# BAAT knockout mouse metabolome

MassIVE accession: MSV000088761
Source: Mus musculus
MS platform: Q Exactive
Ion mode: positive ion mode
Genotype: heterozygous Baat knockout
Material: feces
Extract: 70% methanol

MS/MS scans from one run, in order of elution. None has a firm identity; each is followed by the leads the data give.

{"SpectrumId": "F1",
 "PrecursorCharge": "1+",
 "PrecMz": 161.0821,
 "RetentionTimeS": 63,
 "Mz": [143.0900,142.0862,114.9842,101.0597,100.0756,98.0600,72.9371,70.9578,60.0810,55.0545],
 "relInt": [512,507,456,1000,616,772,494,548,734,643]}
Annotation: Ion formula C8H9N4+; adduct and structure open. This scan alone may not settle the call. Some main peaks are unassigned, so the spectrum may be mixed.

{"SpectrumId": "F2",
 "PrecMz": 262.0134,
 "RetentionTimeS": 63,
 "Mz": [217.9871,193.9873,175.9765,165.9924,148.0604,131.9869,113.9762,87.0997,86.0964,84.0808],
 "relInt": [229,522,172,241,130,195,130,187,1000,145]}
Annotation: Reads as inorganic or metal-containing ion.

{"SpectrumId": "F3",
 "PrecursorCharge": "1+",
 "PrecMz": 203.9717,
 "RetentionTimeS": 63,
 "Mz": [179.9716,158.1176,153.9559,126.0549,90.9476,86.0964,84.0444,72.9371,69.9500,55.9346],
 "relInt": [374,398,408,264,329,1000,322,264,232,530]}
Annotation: No formula scored well. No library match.

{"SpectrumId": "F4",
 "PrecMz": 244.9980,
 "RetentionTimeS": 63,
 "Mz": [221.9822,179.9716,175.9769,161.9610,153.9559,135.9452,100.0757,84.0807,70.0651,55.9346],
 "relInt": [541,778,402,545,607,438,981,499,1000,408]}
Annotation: Reads as inorganic or metal-containing ion. This scan alone may not settle the call.

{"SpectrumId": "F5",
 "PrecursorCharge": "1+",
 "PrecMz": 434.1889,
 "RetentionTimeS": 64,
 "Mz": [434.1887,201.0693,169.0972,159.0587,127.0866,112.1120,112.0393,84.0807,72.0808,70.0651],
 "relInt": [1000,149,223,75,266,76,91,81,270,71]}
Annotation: Ion C17H32N5O4S2+, likely [M+H]+ of C17H31N5O4S2; structure open. Class: Carboxylic acids and derivatives.
Assigned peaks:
434.1887: C17H32N5O4S2+ (precursor)
169.0972: C8H13N2O2+
159.0587: C6H11N2OS+
127.0866: C6H11N2O+
112.1120: C7H14N+
112.0393: C5H6NO2+
84.0807: C5H10N+
72.0808: C4H10N+
70.0651: C4H8N+

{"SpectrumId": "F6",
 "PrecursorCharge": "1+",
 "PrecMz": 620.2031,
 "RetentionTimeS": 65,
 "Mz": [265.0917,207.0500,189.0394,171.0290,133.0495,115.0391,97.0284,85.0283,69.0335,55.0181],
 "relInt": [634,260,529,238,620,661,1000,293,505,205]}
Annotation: Ion C22H38NO19+, likely [M+NH4]+ of C22H34O19; structure open.
Structure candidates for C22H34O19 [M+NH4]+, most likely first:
0.43 Ribocitrin, O=C(O)CCC(CC(=O)O)(OC1OC(CO)C(OC2OC(CO)C(O)C2OC2OC(CO)C(O)C2O)C1O)C(=O)O
0.11 O=C(O)CCC(CC(=O)O)(OC1OC(CO)C(OC2OC(CO)C(O)C2O)C1OC1OC(CO)C(O)C1O)C(=O)O
0.46 other
Assigned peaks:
265.0917: C10H17O8+
207.0500: C7H11O7+
189.0394: C7H9O6+
171.0290: C7H7O5+
133.0495: C5H9O4+
115.0391: C5H7O3+
97.0284: C5H5O2+
85.0283: C4H5O2+
69.0335: C4H5O+
55.0181: C3H3O+

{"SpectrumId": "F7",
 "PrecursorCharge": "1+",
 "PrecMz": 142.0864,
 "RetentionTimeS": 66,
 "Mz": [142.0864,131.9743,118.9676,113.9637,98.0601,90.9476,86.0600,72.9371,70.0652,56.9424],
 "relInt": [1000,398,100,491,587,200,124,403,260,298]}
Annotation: Ion formula C7H12NO2+; adduct and structure open.

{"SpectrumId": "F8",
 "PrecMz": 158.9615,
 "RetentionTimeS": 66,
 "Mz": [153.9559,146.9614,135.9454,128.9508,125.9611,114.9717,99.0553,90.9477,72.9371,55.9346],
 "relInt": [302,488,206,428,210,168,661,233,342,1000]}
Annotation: Reads as inorganic or metal-containing ion.

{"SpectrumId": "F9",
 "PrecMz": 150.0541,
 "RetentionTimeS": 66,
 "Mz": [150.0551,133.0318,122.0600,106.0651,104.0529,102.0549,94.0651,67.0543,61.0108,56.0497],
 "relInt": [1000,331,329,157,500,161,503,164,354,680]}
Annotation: Ion formula C8H8NO2+; adduct and structure open.

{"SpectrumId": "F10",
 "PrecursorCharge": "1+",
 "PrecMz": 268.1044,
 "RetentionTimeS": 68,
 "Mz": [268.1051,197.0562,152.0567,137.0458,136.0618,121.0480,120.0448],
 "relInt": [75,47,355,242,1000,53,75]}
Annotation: [M+H]+ of C10H13N5O4; best candidate, uncertain: Adenosine, Nc1ncnc2c1ncn2C1OC(CO)C(O)C1O.
Structure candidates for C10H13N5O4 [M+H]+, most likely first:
0.66 Adenosine, Nc1ncnc2c1ncn2C1OC(CO)C(O)C1O
0.34 other
Assigned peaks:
268.1051: C10H14N5O4+ (precursor)
197.0562: C8H9N2O4+ loss of C2H5N3
152.0567: C5H6N5O+ loss of C5H8O3
137.0458: C5H5N4O+ loss of C5H9NO3
136.0618: C5H6N5+ loss of C5H8O4
120.0448: C7H6NO+ loss of C3H8N4O3

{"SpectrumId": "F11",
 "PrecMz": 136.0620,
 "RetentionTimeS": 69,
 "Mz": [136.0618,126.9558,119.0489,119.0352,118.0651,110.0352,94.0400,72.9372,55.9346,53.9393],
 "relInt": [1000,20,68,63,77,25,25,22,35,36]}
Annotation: Ion formula C5H6N5+; adduct and structure open.

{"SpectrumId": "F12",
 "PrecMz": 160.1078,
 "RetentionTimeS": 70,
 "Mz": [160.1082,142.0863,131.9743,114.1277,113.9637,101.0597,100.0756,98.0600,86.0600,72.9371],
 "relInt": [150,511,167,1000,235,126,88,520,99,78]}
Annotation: Ion C6H14N3O2+, likely [M+H]+ of C6H13N3O2; structure open. Some main peaks are unassigned, so the spectrum may be mixed.

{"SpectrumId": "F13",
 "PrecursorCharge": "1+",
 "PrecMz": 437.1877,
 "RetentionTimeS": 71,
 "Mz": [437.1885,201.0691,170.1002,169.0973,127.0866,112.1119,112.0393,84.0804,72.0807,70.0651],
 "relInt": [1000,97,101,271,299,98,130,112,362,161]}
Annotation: By mass alone: 169.0973 C8H13N2O2+, 127.0866 C6H11N2O+, 112.1119 C7H14N+, 112.0393 C5H6NO2+, 84.0804 C5H10N+, 72.0807 C4H10N+, 70.0651 C4H8N+. Possible markers: 84.0804 (lysine or pipecolate immonium), 70.0651 (proline immonium). Formula candidates: C18H34N2O6PS+ (90% of fragment height). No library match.

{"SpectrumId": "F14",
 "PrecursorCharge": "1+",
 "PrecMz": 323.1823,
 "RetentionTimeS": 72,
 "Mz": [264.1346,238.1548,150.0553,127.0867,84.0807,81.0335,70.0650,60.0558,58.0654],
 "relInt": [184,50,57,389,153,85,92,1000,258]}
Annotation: Ion formula probably C14H23N6O3+.
Assigned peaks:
264.1346: C13H18N3O3+ loss of CH5N3
238.1548: C12H20N3O2+ loss of C2H3N3O
150.0553: C8H8NO2+ loss of C6H15N5O
127.0867: C6H11N2O+ loss of C8H12N4O2
84.0807: C5H10N+
81.0335: C5H5O+
70.0650: C4H8N+
58.0654: C3H8N+

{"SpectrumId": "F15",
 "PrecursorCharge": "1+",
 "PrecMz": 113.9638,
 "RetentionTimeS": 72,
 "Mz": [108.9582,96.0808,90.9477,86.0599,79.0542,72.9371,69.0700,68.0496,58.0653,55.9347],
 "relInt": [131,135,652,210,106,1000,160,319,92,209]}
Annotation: Likely iron adduct ion: FeC2H4NO+.

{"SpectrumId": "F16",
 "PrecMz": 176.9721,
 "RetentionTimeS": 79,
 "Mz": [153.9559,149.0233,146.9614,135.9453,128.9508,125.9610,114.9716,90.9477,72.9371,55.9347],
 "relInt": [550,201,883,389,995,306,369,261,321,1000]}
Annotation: Reads as inorganic or metal-containing ion.

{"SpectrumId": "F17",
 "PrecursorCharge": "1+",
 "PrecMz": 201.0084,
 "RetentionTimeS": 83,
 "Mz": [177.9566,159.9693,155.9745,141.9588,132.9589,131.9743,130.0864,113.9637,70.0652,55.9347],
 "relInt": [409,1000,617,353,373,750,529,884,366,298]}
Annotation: Reads as inorganic or metal-containing ion.

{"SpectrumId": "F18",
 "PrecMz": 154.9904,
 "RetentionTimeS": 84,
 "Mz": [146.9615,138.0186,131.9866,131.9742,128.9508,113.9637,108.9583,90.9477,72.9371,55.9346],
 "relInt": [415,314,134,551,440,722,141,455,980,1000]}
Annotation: Reads as inorganic or metal-containing ion.

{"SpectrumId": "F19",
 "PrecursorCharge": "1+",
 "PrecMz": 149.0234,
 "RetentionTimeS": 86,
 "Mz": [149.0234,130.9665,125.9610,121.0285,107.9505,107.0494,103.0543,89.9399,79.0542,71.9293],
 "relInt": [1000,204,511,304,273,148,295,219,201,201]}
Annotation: Reads as inorganic or metal-containing ion.

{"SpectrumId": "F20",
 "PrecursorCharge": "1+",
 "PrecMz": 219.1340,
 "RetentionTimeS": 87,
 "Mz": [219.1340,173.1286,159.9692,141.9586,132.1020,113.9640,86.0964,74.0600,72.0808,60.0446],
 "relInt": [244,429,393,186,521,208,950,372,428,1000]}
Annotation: Likely Serylleucine, CC(C)CC(NC(=O)C(N)CO)C(=O)O or a close isomer (C9H18N2O4, [M+H]+). Class: Carboxylic acids and derivatives.
Structure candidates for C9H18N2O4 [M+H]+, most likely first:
0.47 Serylleucine, CC(C)CC(NC(=O)C(N)CO)C(=O)O
0.09 Ser-Ile, CCC(C)C(NC(=O)C(N)CO)C(=O)O
0.44 other
Assigned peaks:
219.1340: C9H19N2O4+ (precursor)
173.1286: C8H17N2O2+ loss of CH2O2
132.1020: C6H14NO2+ loss of C3H5NO2
86.0964: C5H12N+ loss of C4H7NO4
74.0600: C3H8NO+ loss of C6H11NO3
72.0808: C4H10N+ loss of C5H9NO4
60.0446: C2H6NO+ loss of C7H13NO3

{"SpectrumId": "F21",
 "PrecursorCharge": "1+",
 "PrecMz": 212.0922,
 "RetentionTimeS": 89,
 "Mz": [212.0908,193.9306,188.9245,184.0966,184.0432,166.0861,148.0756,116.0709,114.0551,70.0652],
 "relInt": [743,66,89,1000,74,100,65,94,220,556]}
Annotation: [M+H-H2O]+ of C10H15NO5; best candidate, uncertain: 1-(4-carboxybutanoyl)pyrrolidine-2-carboxylic acid, O=C(O)CCCC(=O)N1CCCC1C(=O)O.
Structure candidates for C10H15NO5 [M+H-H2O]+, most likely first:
0.62 1-(4-carboxybutanoyl)pyrrolidine-2-carboxylic acid, O=C(O)CCCC(=O)N1CCCC1C(=O)O
0.38 other
Assigned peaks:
212.0908: C10H14NO4+ (precursor)
184.0966: C9H14NO3+ loss of CO
166.0861: C9H12NO2+ loss of CH2O2
148.0756: C9H10NO+ loss of CH2O2 + H2O
116.0709: C5H10NO2+ loss of C5H4O2
114.0551: C5H8NO2+ loss of C5H6O2
70.0652: C4H8N+ loss of C6H6O4

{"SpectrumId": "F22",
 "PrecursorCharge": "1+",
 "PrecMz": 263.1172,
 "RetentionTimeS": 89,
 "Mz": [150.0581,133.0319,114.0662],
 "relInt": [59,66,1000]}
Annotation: Tentatively CSCCC(NC(=O)CN(C)C(=N)N)C(=O)O or a related isomer (C9H18N4O3S, [M+H]+). Class: Carboxylic acids and derivatives.
Structure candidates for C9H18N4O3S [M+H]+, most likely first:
0.68 CSCCC(NC(=O)CN(C)C(=N)N)C(=O)O
0.32 other
Assigned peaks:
150.0581: C5H12NO2S+ loss of C4H7N3O
133.0319: C5H9O2S+ loss of C4H10N4O
114.0662: C4H8N3O+ loss of C5H11NO2S

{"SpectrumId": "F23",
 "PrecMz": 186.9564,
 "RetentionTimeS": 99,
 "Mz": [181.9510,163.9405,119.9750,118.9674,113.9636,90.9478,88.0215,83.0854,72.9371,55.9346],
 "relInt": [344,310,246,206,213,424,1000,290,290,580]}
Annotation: Reads as inorganic or metal-containing ion.

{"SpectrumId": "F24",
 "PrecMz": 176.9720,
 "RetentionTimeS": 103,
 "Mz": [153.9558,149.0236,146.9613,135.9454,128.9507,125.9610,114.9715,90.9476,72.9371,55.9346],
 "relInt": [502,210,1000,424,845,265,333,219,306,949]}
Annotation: Reads as inorganic or metal-containing ion.

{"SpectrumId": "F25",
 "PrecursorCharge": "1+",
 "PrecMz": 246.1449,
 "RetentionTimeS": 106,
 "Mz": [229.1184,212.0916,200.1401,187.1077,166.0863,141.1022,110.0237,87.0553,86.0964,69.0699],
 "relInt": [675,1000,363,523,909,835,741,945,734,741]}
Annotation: Ion C10H20N3O4+, likely [M+H]+ of C10H19N3O4; structure open. Class: Carboxylic acids and derivatives.
Structure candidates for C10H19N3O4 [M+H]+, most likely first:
0.18 Asparaginyl-Isoleucine, CCC(C)C(NC(=O)C(N)CC(N)=O)C(=O)O
0.04 Asn-Leu, CC(C)CC(NC(=O)C(N)CC(N)=O)C(=O)O
0.78 other
Assigned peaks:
229.1184: C10H17N2O4+ loss of NH3
200.1401: C9H18N3O2+ loss of CH2O2
187.1077: C8H15N2O3+ loss of C2H5NO
166.0863: C9H12NO2+ loss of CH8N2O2
141.1022: C7H13N2O+ loss of C3H7NO3
110.0237: C5H4NO2+ loss of C5H16N2O2
87.0553: C3H7N2O+ loss of C7H13NO3
86.0964: C5H12N+ loss of C5H8N2O4
69.0699: C5H9+ loss of C5H11N3O4

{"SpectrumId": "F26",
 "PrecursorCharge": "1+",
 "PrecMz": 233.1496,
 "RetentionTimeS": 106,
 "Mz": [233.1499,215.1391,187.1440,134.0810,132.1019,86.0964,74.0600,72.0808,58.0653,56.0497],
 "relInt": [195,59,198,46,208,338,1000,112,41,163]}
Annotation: Ion C10H21N2O4+, likely [M+H]+ of C10H20N2O4; structure open.
Structure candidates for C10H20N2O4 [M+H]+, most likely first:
0.30 Threonylleucine, CC(C)CC(NC(=O)C(N)C(C)O)C(=O)O
0.10 Thr-Ile, CCC(C)C(NC(=O)C(N)C(C)O)C(=O)O
0.60 other
Assigned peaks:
233.1499: C10H21N2O4+ (precursor)
215.1391: C10H19N2O3+ loss of H2O
187.1440: C9H19N2O2+ loss of CH2O2
134.0810: C5H12NO3+ loss of C5H9NO
132.1019: C6H14NO2+ loss of C4H7NO2
86.0964: C5H12N+ loss of C5H9NO4
74.0600: C3H8NO+ loss of C7H13NO3
72.0808: C4H10N+ loss of C6H11NO4
58.0653: C3H8N+ loss of C7H13NO4
56.0497: C3H6N+ loss of C7H15NO4

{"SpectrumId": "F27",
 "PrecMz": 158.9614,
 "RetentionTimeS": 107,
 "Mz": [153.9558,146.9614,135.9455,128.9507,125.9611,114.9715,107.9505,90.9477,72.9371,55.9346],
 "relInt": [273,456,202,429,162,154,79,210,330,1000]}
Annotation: Reads as inorganic or metal-containing ion.

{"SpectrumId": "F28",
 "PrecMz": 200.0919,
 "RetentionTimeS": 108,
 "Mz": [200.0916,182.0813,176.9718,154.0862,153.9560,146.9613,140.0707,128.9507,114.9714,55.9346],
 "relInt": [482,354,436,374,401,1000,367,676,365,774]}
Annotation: Ion formula C9H14NO4+; adduct and structure open. This scan alone may not settle the call. Some main peaks are unassigned, so the spectrum may be mixed.

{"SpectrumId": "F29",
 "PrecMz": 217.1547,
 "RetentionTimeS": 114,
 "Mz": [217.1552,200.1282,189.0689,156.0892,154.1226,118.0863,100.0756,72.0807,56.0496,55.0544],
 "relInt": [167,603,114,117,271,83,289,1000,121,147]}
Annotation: [M+H]+ of C10H20N2O3; best candidate, uncertain: 2-(5-aminopentanoylamino)-3-methylbutanoic acid, CC(C)C(NC(=O)CCCCN)C(=O)O. Class: Carboxylic acids and derivatives.
Structure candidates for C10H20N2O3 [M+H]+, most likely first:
0.62 2-(5-aminopentanoylamino)-3-methylbutanoic acid, CC(C)C(NC(=O)CCCCN)C(=O)O
0.05 2-(5-aminopentanoylamino)pentanoic acid, CCCC(NC(=O)CCCCN)C(=O)O
0.33 other
Assigned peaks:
217.1552: C10H21N2O3+ (precursor)
200.1282: C10H18NO3+ loss of NH3
154.1226: C9H16NO+ loss of CH5NO2
118.0863: C5H12NO2+ loss of C5H9NO
100.0756: C5H10NO+ loss of C5H11NO2
72.0807: C4H10N+ loss of C6H11NO3
56.0496: C3H6N+ loss of C7H15NO3
55.0544: C4H7+ loss of C6H14N2O3

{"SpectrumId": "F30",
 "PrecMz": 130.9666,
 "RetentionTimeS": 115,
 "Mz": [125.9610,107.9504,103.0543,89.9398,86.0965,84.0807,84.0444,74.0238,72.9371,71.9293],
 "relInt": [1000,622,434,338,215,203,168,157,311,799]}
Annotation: Likely iron adduct ion: FeC2H5NO2+.

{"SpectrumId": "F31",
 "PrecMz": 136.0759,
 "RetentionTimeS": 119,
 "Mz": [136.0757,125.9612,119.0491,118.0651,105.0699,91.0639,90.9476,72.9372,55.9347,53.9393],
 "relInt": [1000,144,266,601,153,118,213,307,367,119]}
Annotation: Ion formula C8H10NO+; adduct and structure open.

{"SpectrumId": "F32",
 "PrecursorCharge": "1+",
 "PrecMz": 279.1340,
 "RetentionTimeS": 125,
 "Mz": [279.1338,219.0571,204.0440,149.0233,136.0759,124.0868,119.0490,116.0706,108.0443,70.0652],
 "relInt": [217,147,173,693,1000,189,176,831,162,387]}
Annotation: Ion C14H19N2O4+, likely [M+H]+ of C14H18N2O4; structure open.
Structure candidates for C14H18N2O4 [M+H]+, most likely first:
0.26 tyrosyl-proline, NC(Cc1ccc(O)cc1)C(=O)N1CCCC1C(=O)O
0.74 other
Assigned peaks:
279.1338: C14H19N2O4+ (precursor)
149.0233: C8H5O3+ loss of C6H14N2O
136.0759: C8H10NO+ loss of C6H9NO3
119.0490: C8H7O+ loss of C6H12N2O3
116.0706: C5H10NO2+ loss of C9H9NO2
108.0443: C6H6NO+ loss of C8H13NO3
70.0652: C4H8N+

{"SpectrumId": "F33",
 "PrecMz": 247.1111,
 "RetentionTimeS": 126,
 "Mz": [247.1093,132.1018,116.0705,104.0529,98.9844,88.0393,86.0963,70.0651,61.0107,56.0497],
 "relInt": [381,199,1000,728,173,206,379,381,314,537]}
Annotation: Likely Methionylproline, CSCCC(N)C(=O)N1CCCC1C(=O)O or a close isomer (C10H18N2O3S, [M+H]+). Class: Carboxylic acids and derivatives.
Structure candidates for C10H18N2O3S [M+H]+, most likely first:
0.74 Methionylproline, CSCCC(N)C(=O)N1CCCC1C(=O)O
0.26 other
Assigned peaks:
247.1093: C10H19N2O3S+ (precursor)
132.1018: C6H14NO2+ loss of C4H5NOS
116.0705: C5H10NO2+ loss of C5H9NOS
104.0529: C4H10NS+ loss of C6H9NO3
88.0393: C3H6NO2+ loss of C7H13NOS
86.0963: C5H12N+ loss of C5H7NO3S
70.0651: C4H8N+ loss of C6H11NO3S
61.0107: C2H5S+ loss of C8H14N2O3
56.0497: C3H6N+ loss of C7H13NO3S

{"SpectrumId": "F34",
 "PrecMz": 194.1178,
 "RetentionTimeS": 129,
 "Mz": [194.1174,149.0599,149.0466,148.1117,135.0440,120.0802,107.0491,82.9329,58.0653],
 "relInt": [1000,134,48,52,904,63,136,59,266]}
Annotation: [M]+ of C11H16NO2; best candidate, uncertain: (4-carboxyphenyl)methyl-trimethylazanium, C[N+](C)(C)Cc1ccc(C(=O)O)cc1.
Structure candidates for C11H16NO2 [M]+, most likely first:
0.55 (4-carboxyphenyl)methyl-trimethylazanium, C[N+](C)(C)Cc1ccc(C(=O)O)cc1
0.06 (3-carboxyphenyl)methyl-trimethylazanium, C[N+](C)(C)Cc1cccc(C(=O)O)c1
0.39 other
Assigned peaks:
194.1174: C11H16NO2+ (precursor)
149.0599: C9H9O2+ loss of C2H7N
148.1117: C10H14N+ loss of CH2O2
135.0440: C8H7O2+ loss of C3H9N
120.0802: C8H10N+ loss of C3H6O2
107.0491: C7H7O+ loss of C4H9NO
58.0653: C3H8N+ loss of C8H8O2
